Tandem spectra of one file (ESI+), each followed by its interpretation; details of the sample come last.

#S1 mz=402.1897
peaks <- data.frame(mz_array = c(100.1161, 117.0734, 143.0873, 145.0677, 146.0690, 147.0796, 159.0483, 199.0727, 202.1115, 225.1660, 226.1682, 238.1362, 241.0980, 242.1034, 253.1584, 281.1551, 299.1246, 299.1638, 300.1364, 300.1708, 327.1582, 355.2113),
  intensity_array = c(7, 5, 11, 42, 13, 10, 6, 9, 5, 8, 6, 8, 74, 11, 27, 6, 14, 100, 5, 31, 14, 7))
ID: Ion formula probably C22H28NO6+. This scan alone may not settle the call. tR 4.1 min.

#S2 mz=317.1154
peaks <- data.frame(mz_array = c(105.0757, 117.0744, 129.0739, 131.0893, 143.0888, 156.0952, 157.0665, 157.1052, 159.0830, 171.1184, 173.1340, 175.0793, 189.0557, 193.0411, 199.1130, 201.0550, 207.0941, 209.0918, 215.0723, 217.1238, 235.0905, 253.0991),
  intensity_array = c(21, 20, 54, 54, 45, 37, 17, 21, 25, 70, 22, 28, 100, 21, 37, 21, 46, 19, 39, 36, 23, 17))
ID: Tentative formulas, best first: C13H21N2O5S+, score 0.12. By mass alone: 173.1340 C13H17+, 171.1184 C13H15+. tR 4.3 min.

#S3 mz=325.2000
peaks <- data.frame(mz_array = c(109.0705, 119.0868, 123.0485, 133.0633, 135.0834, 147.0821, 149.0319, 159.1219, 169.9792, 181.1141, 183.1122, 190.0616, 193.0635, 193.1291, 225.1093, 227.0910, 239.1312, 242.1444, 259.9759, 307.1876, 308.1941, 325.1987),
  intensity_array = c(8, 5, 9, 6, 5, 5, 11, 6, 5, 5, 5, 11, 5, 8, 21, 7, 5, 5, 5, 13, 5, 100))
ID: Ion formula probably C16H30NaO5+. This scan alone may not settle the call. tR 4.5 min.

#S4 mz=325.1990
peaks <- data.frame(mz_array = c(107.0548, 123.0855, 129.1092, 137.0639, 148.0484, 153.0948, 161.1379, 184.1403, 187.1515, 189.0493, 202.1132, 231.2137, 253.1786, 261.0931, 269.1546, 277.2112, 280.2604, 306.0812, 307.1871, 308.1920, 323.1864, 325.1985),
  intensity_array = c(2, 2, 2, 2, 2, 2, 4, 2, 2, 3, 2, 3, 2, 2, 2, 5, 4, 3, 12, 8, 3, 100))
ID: Ion formula probably C16H30NaO5+. This scan alone may not settle the call. tR 4.5 min.

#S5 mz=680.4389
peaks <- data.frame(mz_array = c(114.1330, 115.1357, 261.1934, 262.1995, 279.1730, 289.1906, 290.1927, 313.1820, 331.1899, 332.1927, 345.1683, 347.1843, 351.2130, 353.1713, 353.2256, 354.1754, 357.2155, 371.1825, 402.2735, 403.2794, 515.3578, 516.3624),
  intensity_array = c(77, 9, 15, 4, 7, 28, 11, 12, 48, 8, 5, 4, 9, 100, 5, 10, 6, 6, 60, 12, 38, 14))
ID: Ion formula probably C38H58N5O6+. Confidence 0.52. tR 4.5 min.
Assigned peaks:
- 261.1934 C11H25N4O3+
- 279.1730 C15H23N2O3+
- 313.1820 C20H25O3+
- 351.2130 C27H27+
- 353.1713 C17H25N2O6+
- 353.2256 C22H29N2O2+
- 357.2155 C16H29N4O5+
- 371.1825 C29H23+
- 402.2735 C18H36N5O5+
- 515.3578 C35H47O3+

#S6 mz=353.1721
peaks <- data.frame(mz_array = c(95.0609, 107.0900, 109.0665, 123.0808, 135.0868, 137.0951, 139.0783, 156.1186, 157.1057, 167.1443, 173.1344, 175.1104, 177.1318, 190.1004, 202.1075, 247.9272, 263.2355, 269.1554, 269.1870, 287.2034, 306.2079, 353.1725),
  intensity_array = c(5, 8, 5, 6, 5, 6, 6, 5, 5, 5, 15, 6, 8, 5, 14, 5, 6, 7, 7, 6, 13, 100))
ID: Ion formula probably C20H26NaO4+. This scan alone may not settle the call. tR 4.5 min.

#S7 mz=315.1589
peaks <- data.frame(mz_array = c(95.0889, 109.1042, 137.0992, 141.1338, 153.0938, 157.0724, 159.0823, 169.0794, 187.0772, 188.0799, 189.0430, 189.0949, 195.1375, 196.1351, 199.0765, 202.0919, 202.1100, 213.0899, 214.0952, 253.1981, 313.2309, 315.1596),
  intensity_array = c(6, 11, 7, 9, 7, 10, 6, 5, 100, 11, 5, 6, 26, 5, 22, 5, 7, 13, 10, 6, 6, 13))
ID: C19H23O4+; most likely C19H22O4 as [M+H]+. No structure assigned. Confidence 0.84. tR 4.7 min.
Assigned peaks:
- 159.0823 C11H11O+
- 187.0772 C12H11O2+
- 199.0765 C13H11O2+
- 315.1596 C19H23O4+ (precursor)

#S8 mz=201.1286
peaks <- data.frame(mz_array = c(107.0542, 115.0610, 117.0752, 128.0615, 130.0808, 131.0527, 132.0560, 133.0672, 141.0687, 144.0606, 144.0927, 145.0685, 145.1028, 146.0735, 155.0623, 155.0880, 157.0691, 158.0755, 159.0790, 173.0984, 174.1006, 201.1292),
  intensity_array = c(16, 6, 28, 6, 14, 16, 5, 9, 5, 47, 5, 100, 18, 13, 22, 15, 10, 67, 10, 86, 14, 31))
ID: Neutral losses: C2H4 to 173.0984, C2H6O to 155.0880. By mass alone: 145.1028 C11H13+. tR 5.0 min.

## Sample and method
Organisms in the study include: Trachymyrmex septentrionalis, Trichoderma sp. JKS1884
MS platform: maXis
Time: day 4
Material: fungus garden
Extract: dichloromethane:methanol 2:1
Treatment: PBS control
Study: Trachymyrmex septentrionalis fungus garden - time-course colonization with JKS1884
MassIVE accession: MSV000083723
